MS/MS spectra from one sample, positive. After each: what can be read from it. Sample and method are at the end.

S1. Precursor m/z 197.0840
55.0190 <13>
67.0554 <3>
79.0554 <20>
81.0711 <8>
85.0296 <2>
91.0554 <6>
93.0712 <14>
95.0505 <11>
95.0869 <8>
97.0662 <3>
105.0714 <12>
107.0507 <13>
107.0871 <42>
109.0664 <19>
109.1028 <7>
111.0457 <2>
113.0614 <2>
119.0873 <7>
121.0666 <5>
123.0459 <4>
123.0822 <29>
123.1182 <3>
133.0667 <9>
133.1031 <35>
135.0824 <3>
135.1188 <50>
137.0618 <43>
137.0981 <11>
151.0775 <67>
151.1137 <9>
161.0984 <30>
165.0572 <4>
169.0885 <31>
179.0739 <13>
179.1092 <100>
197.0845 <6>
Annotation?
Neutral losses: H2O to 179.0739, CO to 169.0885, CH2O2 to 151.0775, C2H4O2 to 137.0618. tR 5.4 min.

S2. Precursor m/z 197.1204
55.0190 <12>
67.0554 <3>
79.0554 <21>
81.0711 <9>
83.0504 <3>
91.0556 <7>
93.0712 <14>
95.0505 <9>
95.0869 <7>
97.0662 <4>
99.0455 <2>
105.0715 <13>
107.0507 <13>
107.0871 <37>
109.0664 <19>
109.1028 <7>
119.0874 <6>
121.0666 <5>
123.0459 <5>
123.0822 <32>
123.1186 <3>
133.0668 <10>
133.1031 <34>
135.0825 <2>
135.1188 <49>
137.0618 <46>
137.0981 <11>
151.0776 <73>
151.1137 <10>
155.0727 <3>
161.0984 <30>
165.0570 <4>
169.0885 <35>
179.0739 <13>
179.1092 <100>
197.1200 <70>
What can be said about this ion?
Neutral losses: H2O to 179.1092, C2H4 to 169.0885, 2 H2O to 161.0984, C2H6O to 151.0776. tR 5.4 min.

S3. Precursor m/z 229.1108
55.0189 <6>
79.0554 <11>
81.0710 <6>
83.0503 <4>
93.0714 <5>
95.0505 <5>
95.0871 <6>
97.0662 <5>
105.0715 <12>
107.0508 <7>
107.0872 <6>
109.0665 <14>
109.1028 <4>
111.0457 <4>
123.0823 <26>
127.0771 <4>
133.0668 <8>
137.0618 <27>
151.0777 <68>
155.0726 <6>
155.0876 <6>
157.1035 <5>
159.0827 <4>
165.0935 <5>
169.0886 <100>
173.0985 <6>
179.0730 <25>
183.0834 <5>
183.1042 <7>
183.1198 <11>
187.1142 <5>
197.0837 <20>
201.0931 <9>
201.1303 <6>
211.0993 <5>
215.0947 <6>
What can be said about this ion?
Neutral losses: CH4O to 197.0837, C2H4O2 to 169.0886. tR 5.4 min.

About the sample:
Source given for the study: environmental samples
Material: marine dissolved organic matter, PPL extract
Extract: PPL solid-phase extraction
Method: laboratory 16
Data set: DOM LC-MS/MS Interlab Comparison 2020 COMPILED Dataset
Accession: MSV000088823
